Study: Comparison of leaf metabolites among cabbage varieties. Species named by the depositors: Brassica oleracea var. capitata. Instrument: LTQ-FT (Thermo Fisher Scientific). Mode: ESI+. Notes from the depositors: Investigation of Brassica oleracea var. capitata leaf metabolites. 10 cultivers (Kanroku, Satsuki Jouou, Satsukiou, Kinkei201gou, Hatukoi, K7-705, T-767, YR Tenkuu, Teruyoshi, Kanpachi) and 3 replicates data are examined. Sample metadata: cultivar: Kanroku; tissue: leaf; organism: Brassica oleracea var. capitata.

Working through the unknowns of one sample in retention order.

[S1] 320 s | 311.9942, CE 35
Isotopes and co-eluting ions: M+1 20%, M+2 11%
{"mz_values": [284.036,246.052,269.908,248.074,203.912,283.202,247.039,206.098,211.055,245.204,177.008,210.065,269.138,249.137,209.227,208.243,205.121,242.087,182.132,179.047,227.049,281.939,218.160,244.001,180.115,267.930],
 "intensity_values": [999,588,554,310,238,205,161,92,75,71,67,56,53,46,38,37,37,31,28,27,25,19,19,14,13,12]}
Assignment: Reads as inorganic or metal-containing ion. This scan alone may not settle the call.

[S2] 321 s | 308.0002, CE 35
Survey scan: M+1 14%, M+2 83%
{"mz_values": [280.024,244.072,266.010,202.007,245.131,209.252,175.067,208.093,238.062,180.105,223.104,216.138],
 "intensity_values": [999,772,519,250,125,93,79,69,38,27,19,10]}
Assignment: Reads as inorganic or metal-containing ion. This scan alone may not settle the call.

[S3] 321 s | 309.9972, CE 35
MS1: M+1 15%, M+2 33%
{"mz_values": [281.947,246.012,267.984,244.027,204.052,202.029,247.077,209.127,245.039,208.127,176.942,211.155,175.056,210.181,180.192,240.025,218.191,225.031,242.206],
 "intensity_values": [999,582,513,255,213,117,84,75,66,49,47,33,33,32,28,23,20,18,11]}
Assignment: Reads as inorganic or metal-containing ion. This scan alone may not settle the call.

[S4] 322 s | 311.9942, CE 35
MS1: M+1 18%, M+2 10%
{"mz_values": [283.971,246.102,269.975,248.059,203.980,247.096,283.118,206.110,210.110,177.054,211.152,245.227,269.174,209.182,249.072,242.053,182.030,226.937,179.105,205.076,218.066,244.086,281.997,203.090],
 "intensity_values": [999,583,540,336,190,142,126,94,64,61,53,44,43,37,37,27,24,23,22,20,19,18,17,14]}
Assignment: Reads as inorganic or metal-containing ion. This scan alone may not settle the call.

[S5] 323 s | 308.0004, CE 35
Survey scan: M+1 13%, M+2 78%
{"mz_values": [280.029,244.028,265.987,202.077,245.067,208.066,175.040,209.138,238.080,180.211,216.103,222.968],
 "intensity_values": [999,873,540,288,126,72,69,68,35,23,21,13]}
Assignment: Reads as inorganic or metal-containing ion. This scan alone may not settle the call.

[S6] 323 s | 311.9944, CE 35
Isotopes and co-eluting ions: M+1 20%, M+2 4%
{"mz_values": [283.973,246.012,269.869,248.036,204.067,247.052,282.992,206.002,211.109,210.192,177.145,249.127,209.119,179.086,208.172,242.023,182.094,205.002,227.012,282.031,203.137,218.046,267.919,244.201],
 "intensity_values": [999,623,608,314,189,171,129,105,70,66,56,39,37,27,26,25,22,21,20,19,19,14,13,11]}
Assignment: Reads as inorganic or metal-containing ion. This scan alone may not settle the call.

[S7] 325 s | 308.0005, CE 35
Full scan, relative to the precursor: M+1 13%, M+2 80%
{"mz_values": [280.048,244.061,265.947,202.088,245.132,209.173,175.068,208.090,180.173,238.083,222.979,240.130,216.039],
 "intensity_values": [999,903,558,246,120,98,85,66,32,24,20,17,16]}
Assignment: Reads as inorganic or metal-containing ion. This scan alone may not settle the call.

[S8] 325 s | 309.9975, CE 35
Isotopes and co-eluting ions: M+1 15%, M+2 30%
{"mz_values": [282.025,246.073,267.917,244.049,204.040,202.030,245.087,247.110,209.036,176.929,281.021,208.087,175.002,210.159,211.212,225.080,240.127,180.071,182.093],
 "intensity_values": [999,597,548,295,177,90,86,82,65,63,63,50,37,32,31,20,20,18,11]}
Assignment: Reads as inorganic or metal-containing ion. This scan alone may not settle the call.

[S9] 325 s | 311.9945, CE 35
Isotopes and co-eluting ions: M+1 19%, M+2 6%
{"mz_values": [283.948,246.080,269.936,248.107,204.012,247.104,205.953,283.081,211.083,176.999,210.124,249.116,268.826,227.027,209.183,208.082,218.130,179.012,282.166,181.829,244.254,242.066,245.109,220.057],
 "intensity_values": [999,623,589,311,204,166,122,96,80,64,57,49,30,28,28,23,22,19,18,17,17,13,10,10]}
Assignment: Reads as inorganic or metal-containing ion. This scan alone may not settle the call.

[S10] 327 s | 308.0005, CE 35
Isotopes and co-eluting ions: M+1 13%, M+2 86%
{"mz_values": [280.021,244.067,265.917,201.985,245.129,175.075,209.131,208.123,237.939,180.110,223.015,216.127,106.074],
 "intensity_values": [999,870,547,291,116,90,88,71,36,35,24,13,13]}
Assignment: Reads as inorganic or metal-containing ion. This scan alone may not settle the call.

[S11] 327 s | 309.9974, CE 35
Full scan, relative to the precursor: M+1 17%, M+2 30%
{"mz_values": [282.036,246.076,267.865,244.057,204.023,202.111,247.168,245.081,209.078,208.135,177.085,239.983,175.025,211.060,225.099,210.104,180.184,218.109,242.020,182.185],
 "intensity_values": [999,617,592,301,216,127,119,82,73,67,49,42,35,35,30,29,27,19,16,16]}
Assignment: Reads as inorganic or metal-containing ion. This scan alone may not settle the call.

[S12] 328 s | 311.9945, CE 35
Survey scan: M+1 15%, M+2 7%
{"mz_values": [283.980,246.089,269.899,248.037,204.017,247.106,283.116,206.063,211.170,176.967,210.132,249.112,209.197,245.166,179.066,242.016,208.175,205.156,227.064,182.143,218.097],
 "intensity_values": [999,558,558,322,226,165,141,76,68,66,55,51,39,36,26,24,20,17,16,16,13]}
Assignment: Reads as inorganic or metal-containing ion. This scan alone may not settle the call.

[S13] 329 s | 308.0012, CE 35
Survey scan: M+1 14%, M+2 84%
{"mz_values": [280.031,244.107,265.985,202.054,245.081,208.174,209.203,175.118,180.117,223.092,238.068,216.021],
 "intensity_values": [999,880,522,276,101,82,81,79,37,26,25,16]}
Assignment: Reads as inorganic or metal-containing ion. This scan alone may not settle the call.

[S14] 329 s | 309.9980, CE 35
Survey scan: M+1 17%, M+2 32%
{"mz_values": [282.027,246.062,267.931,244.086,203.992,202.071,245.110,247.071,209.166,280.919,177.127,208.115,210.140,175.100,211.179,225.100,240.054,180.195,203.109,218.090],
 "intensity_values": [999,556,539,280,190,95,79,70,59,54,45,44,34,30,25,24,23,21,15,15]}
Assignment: Reads as inorganic or metal-containing ion. This scan alone may not settle the call.

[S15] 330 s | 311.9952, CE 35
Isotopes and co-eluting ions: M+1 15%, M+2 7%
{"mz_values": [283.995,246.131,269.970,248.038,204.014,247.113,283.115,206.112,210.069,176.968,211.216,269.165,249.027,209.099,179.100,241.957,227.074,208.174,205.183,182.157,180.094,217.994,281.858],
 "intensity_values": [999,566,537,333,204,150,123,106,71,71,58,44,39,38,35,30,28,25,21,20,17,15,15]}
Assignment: Reads as inorganic or metal-containing ion. This scan alone may not settle the call.

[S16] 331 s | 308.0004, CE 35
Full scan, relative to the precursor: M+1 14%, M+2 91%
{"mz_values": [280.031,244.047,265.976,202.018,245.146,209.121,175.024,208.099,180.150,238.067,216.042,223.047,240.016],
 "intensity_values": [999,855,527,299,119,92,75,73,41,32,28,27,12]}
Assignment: Reads as inorganic or metal-containing ion. This scan alone may not settle the call.
